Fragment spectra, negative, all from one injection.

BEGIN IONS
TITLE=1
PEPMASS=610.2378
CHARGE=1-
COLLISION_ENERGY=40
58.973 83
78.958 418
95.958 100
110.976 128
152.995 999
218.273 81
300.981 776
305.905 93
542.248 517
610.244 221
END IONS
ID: Formula candidates: C22H46NO14P2- (81% of fragment height). It comes off at 524 s.

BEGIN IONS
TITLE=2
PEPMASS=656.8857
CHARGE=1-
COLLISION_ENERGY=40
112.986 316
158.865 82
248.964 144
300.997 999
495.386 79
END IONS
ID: Reads as inorganic or metal-containing ion. It comes off at 521 s.

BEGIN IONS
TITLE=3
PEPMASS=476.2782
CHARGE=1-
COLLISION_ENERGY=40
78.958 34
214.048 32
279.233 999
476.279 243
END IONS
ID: Ion formula probably C23H43NO7P-. A better scan would help confirm this. It comes off at 524 s.

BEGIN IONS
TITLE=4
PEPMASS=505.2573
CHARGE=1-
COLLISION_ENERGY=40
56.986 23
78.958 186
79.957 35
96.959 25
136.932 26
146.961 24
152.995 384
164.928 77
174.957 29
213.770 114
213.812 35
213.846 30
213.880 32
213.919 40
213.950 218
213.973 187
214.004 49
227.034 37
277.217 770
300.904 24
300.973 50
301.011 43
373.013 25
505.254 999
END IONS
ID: The ion is C24H42O9P-. It comes off at 524 s.

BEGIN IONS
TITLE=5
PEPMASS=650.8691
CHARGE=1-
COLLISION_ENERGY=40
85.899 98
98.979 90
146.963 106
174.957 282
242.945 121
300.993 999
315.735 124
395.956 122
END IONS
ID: Reads as inorganic or metal-containing ion. A better scan would help confirm this. It comes off at 521 s.

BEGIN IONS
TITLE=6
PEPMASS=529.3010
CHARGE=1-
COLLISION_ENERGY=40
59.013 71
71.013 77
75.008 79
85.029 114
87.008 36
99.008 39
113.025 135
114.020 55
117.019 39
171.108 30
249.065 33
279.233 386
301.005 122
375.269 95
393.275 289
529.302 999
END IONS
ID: No confident match or formula. It comes off at 522 s.

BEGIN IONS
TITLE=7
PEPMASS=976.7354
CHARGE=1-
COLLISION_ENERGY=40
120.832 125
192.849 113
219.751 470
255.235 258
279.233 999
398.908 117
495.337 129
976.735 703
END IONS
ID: Ion formula probably C57H103NO9P-. A better scan would help confirm this. It comes off at 522 s.

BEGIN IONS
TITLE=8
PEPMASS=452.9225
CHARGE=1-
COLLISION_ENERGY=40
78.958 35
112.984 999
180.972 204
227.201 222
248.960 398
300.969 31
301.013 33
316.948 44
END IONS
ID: Reads as inorganic or metal-containing ion. It comes off at 522 s.

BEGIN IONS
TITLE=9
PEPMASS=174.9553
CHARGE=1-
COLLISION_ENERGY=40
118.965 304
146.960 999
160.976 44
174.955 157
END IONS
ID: Ion formula probably CH3O8S-. Possibly formed in the source. It comes off at 521 s.
Fragment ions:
- 146.960: H3O7S-
- 174.955: precursor

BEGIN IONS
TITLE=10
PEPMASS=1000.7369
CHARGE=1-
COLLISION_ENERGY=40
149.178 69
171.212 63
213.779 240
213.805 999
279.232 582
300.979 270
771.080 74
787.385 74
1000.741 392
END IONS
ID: Ion formula probably C59H103NO9P-. A better scan would help confirm this. It comes off at 523 s.

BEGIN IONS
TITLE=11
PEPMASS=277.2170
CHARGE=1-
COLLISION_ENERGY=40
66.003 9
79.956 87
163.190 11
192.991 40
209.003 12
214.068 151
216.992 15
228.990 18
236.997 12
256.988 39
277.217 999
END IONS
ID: Ion formula probably C18H29O2-. It comes off at 522 s.

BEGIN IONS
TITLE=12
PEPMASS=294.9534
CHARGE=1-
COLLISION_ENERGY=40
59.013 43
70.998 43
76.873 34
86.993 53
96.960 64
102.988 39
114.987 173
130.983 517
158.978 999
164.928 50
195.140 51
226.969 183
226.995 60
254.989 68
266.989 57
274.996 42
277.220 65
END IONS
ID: Reads as inorganic or metal-containing ion. The spectrum may be mixed. It comes off at 523 s.

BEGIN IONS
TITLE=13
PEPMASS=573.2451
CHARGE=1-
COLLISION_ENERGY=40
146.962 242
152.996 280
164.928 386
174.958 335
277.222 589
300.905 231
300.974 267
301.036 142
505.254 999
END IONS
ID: Ion formula probably C25H43NaO11P-. This ion alone may not settle the call. It comes off at 523 s.

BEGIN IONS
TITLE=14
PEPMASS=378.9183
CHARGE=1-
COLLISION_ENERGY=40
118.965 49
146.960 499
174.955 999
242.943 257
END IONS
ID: Reads as inorganic or metal-containing ion. It comes off at 524 s.

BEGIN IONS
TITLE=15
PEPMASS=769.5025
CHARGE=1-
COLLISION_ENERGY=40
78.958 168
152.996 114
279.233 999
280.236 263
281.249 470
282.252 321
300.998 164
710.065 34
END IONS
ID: The ion is C42H74O10P-. It comes off at 521 s.

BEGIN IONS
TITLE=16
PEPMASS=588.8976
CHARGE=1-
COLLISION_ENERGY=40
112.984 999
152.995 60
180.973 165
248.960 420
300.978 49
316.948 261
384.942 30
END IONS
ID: Reads as inorganic or metal-containing ion. It comes off at 524 s.

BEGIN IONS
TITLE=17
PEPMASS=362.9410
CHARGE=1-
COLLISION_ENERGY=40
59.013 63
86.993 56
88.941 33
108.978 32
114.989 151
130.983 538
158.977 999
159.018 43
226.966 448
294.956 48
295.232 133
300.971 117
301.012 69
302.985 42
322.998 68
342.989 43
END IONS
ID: Reads as inorganic or metal-containing ion. It comes off at 525 s.

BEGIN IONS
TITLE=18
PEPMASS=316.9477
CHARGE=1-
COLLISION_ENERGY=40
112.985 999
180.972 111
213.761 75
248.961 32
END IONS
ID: Probably not a sample metabolite as such: salt cluster ion, C5HO6F6Na2-. It comes off at 524 s.

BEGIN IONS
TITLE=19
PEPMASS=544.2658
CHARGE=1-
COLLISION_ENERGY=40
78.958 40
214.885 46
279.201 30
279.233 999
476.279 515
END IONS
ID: The ion is C24H44NNaO9P-. This ion alone may not settle the call. It comes off at 524 s.

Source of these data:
Organism or sample type: Triticum aestivum
MS platform: Thermo Q Exactive HF-X Orbitrap
Method: negative polarity, C18
Strain: Zhoumai 22
Material: grain
Extract: 80% methanol
Sample metadata: cultivar: ZM22; sample source: wheat grains
Data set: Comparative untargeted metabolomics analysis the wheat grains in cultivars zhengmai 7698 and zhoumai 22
